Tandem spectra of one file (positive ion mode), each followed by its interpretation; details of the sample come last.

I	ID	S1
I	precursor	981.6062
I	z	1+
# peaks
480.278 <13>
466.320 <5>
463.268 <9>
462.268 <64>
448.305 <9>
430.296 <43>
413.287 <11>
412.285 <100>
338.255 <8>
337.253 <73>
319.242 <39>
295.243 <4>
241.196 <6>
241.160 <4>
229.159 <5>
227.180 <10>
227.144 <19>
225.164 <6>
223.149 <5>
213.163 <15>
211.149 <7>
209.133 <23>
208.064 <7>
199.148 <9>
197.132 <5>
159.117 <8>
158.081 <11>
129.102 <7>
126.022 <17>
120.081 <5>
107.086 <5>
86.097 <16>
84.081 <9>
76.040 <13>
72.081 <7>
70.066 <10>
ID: Fragments with one fitting formula: 159.117 C12H15+, 158.081 C7H12NO3+, 120.081 C8H10N+, 86.097 C5H12N+, 84.081 C5H10N+, 76.040 C2H6NO2+, 72.081 C4H10N+, 70.066 C4H8N+. Possible markers: 86.097 (leucine or isoleucine immonium). Formula: undetermined. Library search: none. Retention time: 4.4 min.

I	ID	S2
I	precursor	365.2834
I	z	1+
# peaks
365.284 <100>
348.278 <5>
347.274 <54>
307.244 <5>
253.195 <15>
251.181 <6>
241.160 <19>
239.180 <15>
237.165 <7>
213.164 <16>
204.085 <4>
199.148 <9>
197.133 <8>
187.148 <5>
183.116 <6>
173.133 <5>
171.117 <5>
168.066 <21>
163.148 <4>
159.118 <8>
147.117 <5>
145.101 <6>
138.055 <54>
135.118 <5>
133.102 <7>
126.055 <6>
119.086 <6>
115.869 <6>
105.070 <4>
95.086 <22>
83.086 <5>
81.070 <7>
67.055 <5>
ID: Ion formula probably C26H37O+. Estimated probability 0.66. Retention time: 4.4 min.
Fragment ions: m/z 67.055 C5H7+ | m/z 81.070 C6H9+ | m/z 83.086 C6H11+ | m/z 95.086 C7H11+ | m/z 105.070 C8H9+ | m/z 119.086 C9H11+ | m/z 133.102 C10H13+ | m/z 135.118 C10H15+ | m/z 145.101 C11H13+ | m/z 147.117 C11H15+ | m/z 159.118 C12H15+ | m/z 163.148 C12H19+ | m/z 171.117 C13H15+ | m/z 173.133 C13H17+ | m/z 183.116 C14H15+ | m/z 187.148 C14H19+ | m/z 197.133 C15H17+ | m/z 199.148 C15H19+ | m/z 213.164 C16H21+ | m/z 237.165 C18H21+ | m/z 239.180 C18H23+ | m/z 241.160 C17H21O+ | m/z 253.195 C19H25+ | m/z 307.244 C23H31+ (C3H6O lost) | m/z 347.274 C26H35+ (H2O lost) | m/z 365.284 C26H37O+ (precursor)
Structure candidates, most likely first: C=C(C)C1CCC23CC=CC4C(C5(O)CCCC5)CCC42C=CC(C)=C3C1 as [M+H]+: 0.06 | CC(=O)CCCC(C)C1CCC2C3=CC=C4CC(O)CC(O)C4(C)C3CCC21C as [M+H-2H2O]+: 0.04 | none of these: 0.90

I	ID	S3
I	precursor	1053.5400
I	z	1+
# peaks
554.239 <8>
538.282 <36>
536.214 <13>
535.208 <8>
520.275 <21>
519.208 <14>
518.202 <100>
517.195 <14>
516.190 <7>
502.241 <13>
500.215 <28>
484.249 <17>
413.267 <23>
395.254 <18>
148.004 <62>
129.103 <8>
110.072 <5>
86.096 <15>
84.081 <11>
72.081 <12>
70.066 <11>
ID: Fragments with one fitting formula: 86.096 C5H12N+, 84.081 C5H10N+, 72.081 C4H10N+, 70.066 C4H8N+. Formula: undetermined. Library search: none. Retention time: 4.6 min.

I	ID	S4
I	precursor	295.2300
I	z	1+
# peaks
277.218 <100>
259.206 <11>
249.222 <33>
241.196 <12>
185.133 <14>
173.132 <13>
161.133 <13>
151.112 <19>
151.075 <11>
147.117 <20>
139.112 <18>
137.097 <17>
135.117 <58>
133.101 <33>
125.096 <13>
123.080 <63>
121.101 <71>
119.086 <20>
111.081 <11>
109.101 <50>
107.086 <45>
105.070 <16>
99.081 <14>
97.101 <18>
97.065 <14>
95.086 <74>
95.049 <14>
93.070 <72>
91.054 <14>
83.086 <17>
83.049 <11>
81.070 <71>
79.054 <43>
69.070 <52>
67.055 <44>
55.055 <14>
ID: Fragments with one fitting formula: 95.086 C7H11+, 95.049 C6H7O+, 93.070 C7H9+, 91.054 C7H7+, 83.086 C6H11+, 83.049 C5H7O+, 81.070 C6H9+, 79.054 C6H7+, 69.070 C5H9+, 67.055 C5H7+, 55.055 C4H7+. Formula: undetermined. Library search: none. Retention time: 4.5 min.

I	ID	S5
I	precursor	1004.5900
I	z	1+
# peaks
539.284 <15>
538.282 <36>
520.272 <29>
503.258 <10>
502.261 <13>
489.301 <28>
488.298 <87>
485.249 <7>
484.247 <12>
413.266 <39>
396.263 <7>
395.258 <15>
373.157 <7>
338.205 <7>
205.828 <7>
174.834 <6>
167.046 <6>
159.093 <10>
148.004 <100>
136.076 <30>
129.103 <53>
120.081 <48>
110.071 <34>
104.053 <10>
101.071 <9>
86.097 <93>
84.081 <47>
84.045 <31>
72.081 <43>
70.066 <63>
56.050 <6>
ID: Fragments with one fitting formula: 136.076 C8H10NO+, 120.081 C8H10N+, 110.071 C5H8N3+, 101.071 C4H9N2O+, 86.097 C5H12N+, 84.081 C5H10N+, 84.045 C4H6NO+, 72.081 C4H10N+, 70.066 C4H8N+, 56.050 C3H6N+. Possible markers: 136.076 (tyrosine immonium), 120.081 (phenylalanine immonium), 110.071 (histidine immonium). Formula: undetermined. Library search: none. Retention time: 4.5 min.

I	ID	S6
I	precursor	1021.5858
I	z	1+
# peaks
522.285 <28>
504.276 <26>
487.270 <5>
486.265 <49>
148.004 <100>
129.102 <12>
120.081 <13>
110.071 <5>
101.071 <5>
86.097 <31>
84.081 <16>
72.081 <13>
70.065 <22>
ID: Ion formula probably C52H90N2NaO12S2+. This scan alone may not settle the call. Estimated probability 0.88. Retention time: 4.6 min.
Fragment ions: m/z 70.065 C4H8N+ | m/z 72.081 C4H10N+ | m/z 84.081 C5H10N+ | m/z 86.097 C5H12N+ | m/z 101.071 C4H9N2O+ | m/z 120.081 C8H10N+
Structure candidates for C26H45NO6S [2M+Na]+, most likely first: Taurodeoxycholic acid, CC(CCC(=O)NCCS(=O)(=O)O)C1CCC2C3CCC4CC(O)CCC4(C)C3CC(O)C12C: 0.30 | Taurochenodeoxycholic acid, CC(CCC(=O)NCCS(=O)(=O)O)C1CCC2C3C(O)CC4CC(O)CCC4(C)C3CCC12C: 0.04 | CC(CCC(=O)NCCS(=O)(=O)O)C1CCC2C1C(C)CC1C2C(O)CC2CC(O)CCC21C: 0.03 | none of these: 0.63

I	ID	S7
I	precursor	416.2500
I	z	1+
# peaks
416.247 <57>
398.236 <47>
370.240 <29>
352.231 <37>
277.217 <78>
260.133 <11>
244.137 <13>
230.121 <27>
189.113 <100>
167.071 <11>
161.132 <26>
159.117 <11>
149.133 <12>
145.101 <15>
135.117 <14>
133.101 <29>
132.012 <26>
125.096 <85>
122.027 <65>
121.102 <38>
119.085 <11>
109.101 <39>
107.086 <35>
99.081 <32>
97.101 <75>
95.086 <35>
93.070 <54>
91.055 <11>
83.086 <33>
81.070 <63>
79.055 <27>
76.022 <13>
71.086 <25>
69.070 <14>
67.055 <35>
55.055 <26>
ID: Fragments with one fitting formula: 161.132 C12H17+, 159.117 C12H15+, 149.133 C11H17+, 145.101 C11H13+, 135.117 C10H15+, 133.101 C10H13+, 125.096 C8H13O+, 121.102 C9H13+, 119.085 C9H11+, 109.101 C8H13+, 107.086 C8H11+, 99.081 C6H11O+, 97.101 C7H13+, 95.086 C7H11+, 93.070 C7H9+, 91.055 C7H7+, 83.086 C6H11+, 81.070 C6H9+, 79.055 C6H7+, 71.086 C5H11+, 69.070 C5H9+, 67.055 C5H7+, 55.055 C4H7+. Formula: undetermined. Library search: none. Retention time: 4.4 min.

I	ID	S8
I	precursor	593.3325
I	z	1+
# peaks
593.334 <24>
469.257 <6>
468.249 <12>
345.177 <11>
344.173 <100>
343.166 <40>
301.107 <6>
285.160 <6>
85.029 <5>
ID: Ion C33H45N4O6+, likely [M+H]+ of C33H44N4O6; structure open. Class: Tetrapyrroles and derivatives. Estimated probability 0.74. Retention time: 4.4 min.
Fragment ions: m/z 85.029 C4H5O2+ | m/z 285.160 C17H21N2O2+ | m/z 301.107 C17H17O5+ | m/z 343.166 C19H23N2O4+ | m/z 344.173 C19H24N2O4+• | m/z 468.249 C26H34N3O5+ | m/z 593.334 C33H45N4O6+ (precursor)
Structure candidates for C33H44N4O6 [M+H]+, most likely first: CCC1=C(C)C(Cc2[nH]c(C=C3N=C(CC4NC(=O)C(C)C4CC)C(C)=C3CCC(=O)O)c(CCC(=O)O)c2C)NC1=O (in silico): 0.16 | none of these: 0.84

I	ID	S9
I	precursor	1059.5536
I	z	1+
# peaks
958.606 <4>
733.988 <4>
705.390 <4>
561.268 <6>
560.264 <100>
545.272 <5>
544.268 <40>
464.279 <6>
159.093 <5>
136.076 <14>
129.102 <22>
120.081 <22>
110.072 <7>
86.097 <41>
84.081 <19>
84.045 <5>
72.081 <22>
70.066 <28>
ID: Fragments with one fitting formula: 136.076 C8H10NO+, 120.081 C8H10N+, 86.097 C5H12N+, 84.081 C5H10N+, 84.045 C4H6NO+, 72.081 C4H10N+, 70.066 C4H8N+. Possible markers: 120.081 (phenylalanine immonium), 86.097 (leucine or isoleucine immonium), 84.081 (lysine or pipecolate immonium). Formula: undetermined. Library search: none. Retention time: 4.6 min.

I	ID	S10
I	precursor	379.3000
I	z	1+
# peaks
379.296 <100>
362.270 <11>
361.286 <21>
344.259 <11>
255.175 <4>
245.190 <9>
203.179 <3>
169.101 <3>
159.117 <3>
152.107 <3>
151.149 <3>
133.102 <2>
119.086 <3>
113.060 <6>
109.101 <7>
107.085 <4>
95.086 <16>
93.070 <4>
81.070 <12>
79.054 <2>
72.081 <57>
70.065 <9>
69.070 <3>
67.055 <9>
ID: Fragments with one fitting formula: 119.086 C9H11+, 113.060 C6H9O2+, 109.101 C8H13+, 107.085 C8H11+, 95.086 C7H11+, 93.070 C7H9+, 81.070 C6H9+, 72.081 C4H10N+, 70.065 C4H8N+, 69.070 C5H9+, 67.055 C5H7+. Possible markers: 70.065 (proline immonium). Formula: undetermined. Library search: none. Retention time: 4.4 min.

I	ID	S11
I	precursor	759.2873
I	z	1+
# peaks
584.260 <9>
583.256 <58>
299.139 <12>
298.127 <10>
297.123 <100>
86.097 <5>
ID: Ion C39H43N4O12+, likely [M+H]+ of C39H42N4O12; structure open. Class: Tetrapyrroles and derivatives. Estimated probability 0.86. Retention time: 4.4 min.
Fragment ions: m/z 86.097 C5H12N+ | m/z 297.123 C17H17N2O3+ | m/z 299.139 C17H19N2O3+ | m/z 583.256 C33H35N4O6+

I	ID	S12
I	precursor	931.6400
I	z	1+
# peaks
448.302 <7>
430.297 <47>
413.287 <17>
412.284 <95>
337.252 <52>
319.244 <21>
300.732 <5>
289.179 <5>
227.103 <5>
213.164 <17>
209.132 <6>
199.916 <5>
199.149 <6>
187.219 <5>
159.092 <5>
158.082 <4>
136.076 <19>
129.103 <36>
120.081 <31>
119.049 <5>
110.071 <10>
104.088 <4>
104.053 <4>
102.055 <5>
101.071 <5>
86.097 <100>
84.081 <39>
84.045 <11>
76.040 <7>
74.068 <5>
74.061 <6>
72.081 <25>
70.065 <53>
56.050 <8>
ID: Fragments with one fitting formula: 159.092 C10H11N2+, 136.076 C8H10NO+, 120.081 C8H10N+, 110.071 C5H8N3+, 102.055 C4H8NO2+, 86.097 C5H12N+, 84.081 C5H10N+, 84.045 C4H6NO+, 76.040 C2H6NO2+, 74.061 C3H8NO+, 72.081 C4H10N+, 70.065 C4H8N+, 56.050 C3H6N+. Possible markers: 136.076 (tyrosine immonium), 120.081 (phenylalanine immonium), 86.097 (leucine or isoleucine immonium). Formula: undetermined. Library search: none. Retention time: 4.5 min.

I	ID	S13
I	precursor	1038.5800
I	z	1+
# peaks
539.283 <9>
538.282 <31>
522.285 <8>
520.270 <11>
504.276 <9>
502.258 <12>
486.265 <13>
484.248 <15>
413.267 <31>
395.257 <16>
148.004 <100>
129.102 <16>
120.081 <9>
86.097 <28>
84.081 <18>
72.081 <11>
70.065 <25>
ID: Fragments with one fitting formula: 120.081 C8H10N+, 86.097 C5H12N+, 84.081 C5H10N+, 72.081 C4H10N+, 70.065 C4H8N+. Possible markers: 86.097 (leucine or isoleucine immonium), 84.081 (lysine or pipecolate immonium), 70.065 (proline immonium). Formula: undetermined. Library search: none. Retention time: 4.5 min.

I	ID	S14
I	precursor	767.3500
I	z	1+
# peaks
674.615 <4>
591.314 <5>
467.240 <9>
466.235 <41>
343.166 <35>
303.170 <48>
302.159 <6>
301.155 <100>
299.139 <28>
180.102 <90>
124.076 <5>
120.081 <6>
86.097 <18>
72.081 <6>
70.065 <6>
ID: Fragments with one fitting formula: 120.081 C8H10N+, 86.097 C5H12N+, 72.081 C4H10N+, 70.065 C4H8N+. Possible markers: 86.097 (leucine or isoleucine immonium). Formula: undetermined. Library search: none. Retention time: 4.6 min.

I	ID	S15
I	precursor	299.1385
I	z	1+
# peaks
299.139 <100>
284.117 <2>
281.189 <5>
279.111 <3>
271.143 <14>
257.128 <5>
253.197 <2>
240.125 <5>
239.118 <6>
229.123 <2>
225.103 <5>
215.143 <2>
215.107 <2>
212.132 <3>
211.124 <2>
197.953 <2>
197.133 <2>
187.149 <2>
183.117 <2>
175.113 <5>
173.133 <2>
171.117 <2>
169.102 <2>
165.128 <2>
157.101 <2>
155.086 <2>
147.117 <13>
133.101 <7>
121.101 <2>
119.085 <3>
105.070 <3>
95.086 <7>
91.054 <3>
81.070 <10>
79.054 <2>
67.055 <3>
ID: Reads as calcium adduct ion (CaC10H28N2O3Cl+). Estimated probability 0.55. Retention time: 4.6 min.

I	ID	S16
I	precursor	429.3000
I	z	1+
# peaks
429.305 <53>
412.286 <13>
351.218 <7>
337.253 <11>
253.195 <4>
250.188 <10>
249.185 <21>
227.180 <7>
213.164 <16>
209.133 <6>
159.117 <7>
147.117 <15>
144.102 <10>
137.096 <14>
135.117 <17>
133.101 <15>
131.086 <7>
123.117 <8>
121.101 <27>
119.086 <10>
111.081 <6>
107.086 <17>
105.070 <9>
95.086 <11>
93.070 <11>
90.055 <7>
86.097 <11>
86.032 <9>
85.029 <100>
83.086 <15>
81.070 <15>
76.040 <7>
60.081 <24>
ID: Fragments with one fitting formula: 159.117 C12H15+, 147.117 C11H15+, 144.102 C7H14NO2+, 137.096 C9H13O+, 135.117 C10H15+, 133.101 C10H13+, 131.086 C10H11+, 123.117 C9H15+, 121.101 C9H13+, 119.086 C9H11+, 111.081 C7H11O+, 107.086 C8H11+, 105.070 C8H9+, 95.086 C7H11+, 93.070 C7H9+, 90.055 C3H8NO2+, 86.097 C5H12N+, 85.029 C4H5O2+, 83.086 C6H11+, 81.070 C6H9+, 76.040 C2H6NO2+, 60.081 C3H10N+. Possible markers: 85.029 (the acylcarnitine marker). Formula: undetermined. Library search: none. Retention time: 4.6 min.

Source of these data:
Organism: Mus musculus
Acquired on: Q Exactive
Method: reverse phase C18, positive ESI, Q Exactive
Material: jejunum
Extract: methanol-water (1:1)
Project: ABX 3D Mouse Plates 1-16
Tags: 3DMouse
Repository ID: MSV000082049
